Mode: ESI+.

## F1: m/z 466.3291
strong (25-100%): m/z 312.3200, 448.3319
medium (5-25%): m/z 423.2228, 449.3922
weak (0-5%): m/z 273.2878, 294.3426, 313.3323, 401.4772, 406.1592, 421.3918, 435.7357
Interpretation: Tentative composition C23H49NO6P+. This scan alone may not settle the call. Some main peaks are unassigned, so the spectrum may be mixed. Retention time: 1702 s.

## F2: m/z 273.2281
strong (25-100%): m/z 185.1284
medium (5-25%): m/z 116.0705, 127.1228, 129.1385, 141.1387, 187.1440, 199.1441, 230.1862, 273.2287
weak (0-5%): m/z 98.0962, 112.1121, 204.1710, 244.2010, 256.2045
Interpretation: C13H29N4O2+; most likely C13H28N4O2 as [M+H]+. No structure assigned. Retention time: 1730 s.
Peaks:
- 116.0705 = C5H10NO2+ (C8H19N3 lost)
- 127.1228 = C7H15N2+ (C6H14N2O2 lost)
- 129.1385 = C7H17N2+ (C6H12N2O2 lost)
- 141.1387 = C8H17N2+ (C5H12N2O2 lost)
- 185.1284 = C9H17N2O2+ (C4H12N2 lost)
- 187.1440 = C9H19N2O2+ (C4H10N2 lost)
- 199.1441 = C10H19N2O2+ (C3H10N2 lost)
- 230.1862 = C11H24N3O2+ (C2H5N lost)
- 273.2287 = C13H29N4O2+ (precursor)

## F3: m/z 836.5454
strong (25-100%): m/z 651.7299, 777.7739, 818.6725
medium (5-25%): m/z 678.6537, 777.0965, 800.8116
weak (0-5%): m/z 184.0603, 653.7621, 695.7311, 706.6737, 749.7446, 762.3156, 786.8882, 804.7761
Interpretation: The ion is C46H79NO10P+. This scan alone may not settle the call. Some main peaks are unassigned, so the spectrum may be mixed. Retention time: 1740 s.

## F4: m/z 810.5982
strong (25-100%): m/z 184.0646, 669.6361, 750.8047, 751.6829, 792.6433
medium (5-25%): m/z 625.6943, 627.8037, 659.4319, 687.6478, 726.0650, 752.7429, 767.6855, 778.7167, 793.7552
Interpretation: Tentative composition C46H85NO8P+. Some main peaks are unassigned, so the spectrum may be mixed. Retention time: 1749 s.

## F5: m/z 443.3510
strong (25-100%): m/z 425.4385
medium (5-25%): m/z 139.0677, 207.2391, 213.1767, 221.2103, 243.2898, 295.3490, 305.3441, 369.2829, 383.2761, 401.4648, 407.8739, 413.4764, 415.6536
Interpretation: Tentative composition C29H47O3+. Some main peaks are unassigned, so the spectrum may be mixed. Retention time: 1795 s.

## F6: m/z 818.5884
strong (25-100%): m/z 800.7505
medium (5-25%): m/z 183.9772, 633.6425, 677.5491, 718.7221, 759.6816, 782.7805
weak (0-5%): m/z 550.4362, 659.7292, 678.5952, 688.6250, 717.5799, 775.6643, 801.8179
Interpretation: Tentative composition C44H85NO10P+. Some main peaks are unassigned, so the spectrum may be mixed. Retention time: 1826 s.

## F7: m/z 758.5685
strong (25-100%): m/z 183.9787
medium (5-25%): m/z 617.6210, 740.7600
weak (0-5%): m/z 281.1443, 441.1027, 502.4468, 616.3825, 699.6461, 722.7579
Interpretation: Likely the lipid PC 34:2 (C42H80NO8P, [M+H]+). Retention time: 1834 s.

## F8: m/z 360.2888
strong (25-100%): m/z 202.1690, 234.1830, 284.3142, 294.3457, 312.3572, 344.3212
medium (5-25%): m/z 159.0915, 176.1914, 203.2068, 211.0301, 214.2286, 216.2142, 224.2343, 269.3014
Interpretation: By mass alone: 159.0915 C10H11N2+. Commonly read as 159.0915 (tryptophan immonium), though other structures fit. Formula: undetermined. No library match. Retention time: 1835 s.

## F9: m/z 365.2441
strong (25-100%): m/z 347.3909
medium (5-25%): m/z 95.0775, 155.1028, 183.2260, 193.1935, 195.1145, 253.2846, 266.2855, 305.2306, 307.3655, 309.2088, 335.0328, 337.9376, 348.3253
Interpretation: Tentative composition C23H34NaO2+. Another ion of the same compound would help confirm this. Some main peaks are unassigned, so the spectrum may be mixed. Retention time: 1847 s.

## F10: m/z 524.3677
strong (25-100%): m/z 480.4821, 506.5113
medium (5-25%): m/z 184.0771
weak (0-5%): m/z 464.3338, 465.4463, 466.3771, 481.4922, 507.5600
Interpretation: Tentative composition C26H55NO7P+. This scan alone may not settle the call. Some main peaks are unassigned, so the spectrum may be mixed. Retention time: 1865 s.

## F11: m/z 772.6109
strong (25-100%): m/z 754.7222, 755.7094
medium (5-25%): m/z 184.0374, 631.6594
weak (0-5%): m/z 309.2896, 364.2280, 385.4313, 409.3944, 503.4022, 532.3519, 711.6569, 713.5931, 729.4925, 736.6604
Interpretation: The ion is C40H86NO12+. This scan alone may not settle the call. Some main peaks are unassigned, so the spectrum may be mixed. Retention time: 1892 s.

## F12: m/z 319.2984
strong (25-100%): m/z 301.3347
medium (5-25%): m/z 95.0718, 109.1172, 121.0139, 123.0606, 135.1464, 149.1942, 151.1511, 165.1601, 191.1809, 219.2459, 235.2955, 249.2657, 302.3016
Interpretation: The ion is C22H39O+. This scan alone may not settle the call. Some main peaks are unassigned, so the spectrum may be mixed. Retention time: 1902 s.

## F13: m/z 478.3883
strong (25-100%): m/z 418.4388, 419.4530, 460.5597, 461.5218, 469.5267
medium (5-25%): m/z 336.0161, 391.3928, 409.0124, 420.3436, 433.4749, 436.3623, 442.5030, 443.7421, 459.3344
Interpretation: Tentative composition C29H52NO4+. Some main peaks are unassigned, so the spectrum may be mixed. Retention time: 1924 s.

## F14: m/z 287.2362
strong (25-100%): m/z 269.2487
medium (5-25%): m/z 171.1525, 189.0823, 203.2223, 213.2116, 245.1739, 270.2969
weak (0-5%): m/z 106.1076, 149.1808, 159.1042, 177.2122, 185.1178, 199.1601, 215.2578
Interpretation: The ion is C20H31O+. This scan alone may not settle the call. Some main peaks are unassigned, so the spectrum may be mixed. Retention time: 1937 s.

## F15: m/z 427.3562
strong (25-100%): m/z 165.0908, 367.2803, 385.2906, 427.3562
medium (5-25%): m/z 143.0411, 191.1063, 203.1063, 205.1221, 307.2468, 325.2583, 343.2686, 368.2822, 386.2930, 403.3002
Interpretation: Tentative composition C29H47O2+. This scan alone may not settle the call. Some main peaks are unassigned, so the spectrum may be mixed. Retention time: 1937 s.

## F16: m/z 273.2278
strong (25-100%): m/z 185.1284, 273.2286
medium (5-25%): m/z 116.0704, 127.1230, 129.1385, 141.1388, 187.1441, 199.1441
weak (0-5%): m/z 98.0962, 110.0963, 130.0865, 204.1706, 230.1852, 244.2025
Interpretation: C13H29N4O2+; most likely C13H28N4O2 as [M+H]+. No structure assigned. Retention time: 1972 s.
Peaks:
- 116.0704 = C5H10NO2+ (C8H19N3 lost)
- 127.1230 = C7H15N2+ (C6H14N2O2 lost)
- 129.1385 = C7H17N2+ (C6H12N2O2 lost)
- 141.1388 = C8H17N2+ (C5H12N2O2 lost)
- 185.1284 = C9H17N2O2+ (C4H12N2 lost)
- 187.1441 = C9H19N2O2+ (C4H10N2 lost)
- 199.1441 = C10H19N2O2+ (C3H10N2 lost)
- 244.2025 = C12H26N3O2+ (CH3N lost)
- 273.2286 = C13H29N4O2+ (precursor)

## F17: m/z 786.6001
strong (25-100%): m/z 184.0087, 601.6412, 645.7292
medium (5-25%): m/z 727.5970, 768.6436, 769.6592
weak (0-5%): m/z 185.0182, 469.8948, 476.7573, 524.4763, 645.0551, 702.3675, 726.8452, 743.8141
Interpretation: Tentative composition C44H85NO8P+. Retention time: 1986 s.

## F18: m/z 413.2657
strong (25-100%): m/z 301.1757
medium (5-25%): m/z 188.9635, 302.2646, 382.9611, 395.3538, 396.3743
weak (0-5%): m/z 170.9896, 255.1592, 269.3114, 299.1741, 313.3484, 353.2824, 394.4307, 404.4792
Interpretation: Tentative composition C24H38NaO4+. Retention time: 2003 s.
Peaks:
- 301.1757 = C17H26NaO3+ (C7H12O lost)

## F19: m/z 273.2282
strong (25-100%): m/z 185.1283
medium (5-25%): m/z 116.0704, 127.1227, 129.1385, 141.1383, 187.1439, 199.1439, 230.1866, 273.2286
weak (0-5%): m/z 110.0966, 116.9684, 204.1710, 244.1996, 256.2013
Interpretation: C13H29N4O2+; most likely C13H28N4O2 as [M+H]+. No structure assigned. Retention time: 2041 s.
Peaks:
- 116.0704 = C5H10NO2+ (C8H19N3 lost)
- 127.1227 = C7H15N2+ (C6H14N2O2 lost)
- 129.1385 = C7H17N2+ (C6H12N2O2 lost)
- 141.1383 = C8H17N2+ (C5H12N2O2 lost)
- 185.1283 = C9H17N2O2+ (C4H12N2 lost)
- 187.1439 = C9H19N2O2+ (C4H10N2 lost)
- 199.1439 = C10H19N2O2+ (C3H10N2 lost)
- 230.1866 = C11H24N3O2+ (C2H5N lost)
- 273.2286 = C13H29N4O2+ (precursor)

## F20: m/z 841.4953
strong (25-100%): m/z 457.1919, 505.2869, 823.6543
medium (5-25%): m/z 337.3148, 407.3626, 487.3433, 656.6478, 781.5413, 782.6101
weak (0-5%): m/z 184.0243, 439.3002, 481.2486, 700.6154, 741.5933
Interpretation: Tentative composition C46H75NaO10P+. Retention time: 2078 s.
Peaks:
- 505.2869 = C23H47NaO8P+

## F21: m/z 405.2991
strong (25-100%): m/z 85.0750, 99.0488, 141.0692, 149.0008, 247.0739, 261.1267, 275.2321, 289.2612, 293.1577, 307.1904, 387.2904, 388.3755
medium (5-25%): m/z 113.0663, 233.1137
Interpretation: Tentative composition C25H41O4+. Some main peaks are unassigned, so the spectrum may be mixed. Retention time: 2090 s.

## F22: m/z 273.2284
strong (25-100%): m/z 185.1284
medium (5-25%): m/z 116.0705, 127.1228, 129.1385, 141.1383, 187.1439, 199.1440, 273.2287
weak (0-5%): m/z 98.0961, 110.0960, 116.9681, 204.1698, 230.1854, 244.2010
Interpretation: C13H29N4O2+; most likely C13H28N4O2 as [M+H]+. No structure assigned. Retention time: 2106 s.
Peaks:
- 116.0705 = C5H10NO2+ (C8H19N3 lost)
- 127.1228 = C7H15N2+ (C6H14N2O2 lost)
- 129.1385 = C7H17N2+ (C6H12N2O2 lost)
- 141.1383 = C8H17N2+ (C5H12N2O2 lost)
- 185.1284 = C9H17N2O2+ (C4H12N2 lost)
- 187.1439 = C9H19N2O2+ (C4H10N2 lost)
- 199.1440 = C10H19N2O2+ (C3H10N2 lost)
- 273.2287 = C13H29N4O2+ (precursor)

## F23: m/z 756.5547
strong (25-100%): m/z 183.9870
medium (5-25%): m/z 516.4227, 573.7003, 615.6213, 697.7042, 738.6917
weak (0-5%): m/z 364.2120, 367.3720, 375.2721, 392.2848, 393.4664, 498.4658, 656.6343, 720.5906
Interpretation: Candidate ion formulas, none certain: C42H79NO8P+ 0.09. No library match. Retention time: 2153 s.

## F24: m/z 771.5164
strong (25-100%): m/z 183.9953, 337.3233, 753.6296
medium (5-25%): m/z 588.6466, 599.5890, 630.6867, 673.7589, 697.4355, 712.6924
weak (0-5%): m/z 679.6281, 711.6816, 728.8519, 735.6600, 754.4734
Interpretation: The ion is C42H76O10P+. This scan alone may not settle the call. Some main peaks are unassigned, so the spectrum may be mixed. Retention time: 2167 s.

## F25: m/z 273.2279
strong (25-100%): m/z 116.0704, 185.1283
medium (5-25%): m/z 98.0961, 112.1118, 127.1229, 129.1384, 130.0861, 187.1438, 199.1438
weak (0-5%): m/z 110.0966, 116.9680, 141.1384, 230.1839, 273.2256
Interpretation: C13H29N4O2+; most likely C13H28N4O2 as [M+H]+. No structure assigned. Retention time: 2187 s.
Peaks:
- 98.0961 = C6H12N+ (C7H17N3O2 lost)
- 112.1118 = C7H14N+ (C6H15N3O2 lost)
- 116.0704 = C5H10NO2+ (C8H19N3 lost)
- 127.1229 = C7H15N2+ (C6H14N2O2 lost)
- 129.1384 = C7H17N2+ (C6H12N2O2 lost)
- 130.0861 = C6H12NO2+ (C7H17N3 lost)
- 185.1283 = C9H17N2O2+ (C4H12N2 lost)
- 187.1438 = C9H19N2O2+ (C4H10N2 lost)
- 199.1438 = C10H19N2O2+ (C3H10N2 lost)
- 273.2256 = C13H29N4O2+ (precursor)

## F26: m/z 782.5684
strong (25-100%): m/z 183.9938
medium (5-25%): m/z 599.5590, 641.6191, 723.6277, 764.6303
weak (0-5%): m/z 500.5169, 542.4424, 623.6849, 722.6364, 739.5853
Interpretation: Likely the lipid PC 36:4 (C44H80NO8P, [M+H]+). This scan alone may not settle the call. Retention time: 2237 s.
Peaks:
- 599.5590 = C37H75O5+ (C7H6NO3P lost)

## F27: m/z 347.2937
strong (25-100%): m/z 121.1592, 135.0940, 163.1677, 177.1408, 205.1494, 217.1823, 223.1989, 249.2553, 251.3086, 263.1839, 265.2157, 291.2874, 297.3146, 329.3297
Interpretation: The ion is C23H39O2+. This scan alone may not settle the call. Some main peaks are unassigned, so the spectrum may be mixed. Retention time: 2344 s.

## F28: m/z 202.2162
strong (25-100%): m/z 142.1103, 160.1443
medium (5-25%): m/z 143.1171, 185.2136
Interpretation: Tentative composition C12H28NO+. Some main peaks are unassigned, so the spectrum may be mixed. Retention time: 2345 s.

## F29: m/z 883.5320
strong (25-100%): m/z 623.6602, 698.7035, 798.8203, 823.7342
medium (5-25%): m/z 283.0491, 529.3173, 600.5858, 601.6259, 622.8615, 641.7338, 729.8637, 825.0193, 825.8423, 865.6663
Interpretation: Tentative composition C47H80O13P+. Another ion of the same compound would help confirm this. Some main peaks are unassigned, so the spectrum may be mixed. Retention time: 2348 s.

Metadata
Organism or sample type: Papio anubis
Acquired on: LTQ Orbitrap Velos (Thermo Scientific)
Material: fetal cardiac tissue
Dataset: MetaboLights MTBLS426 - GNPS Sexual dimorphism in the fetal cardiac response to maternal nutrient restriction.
Tags: Papio anubis
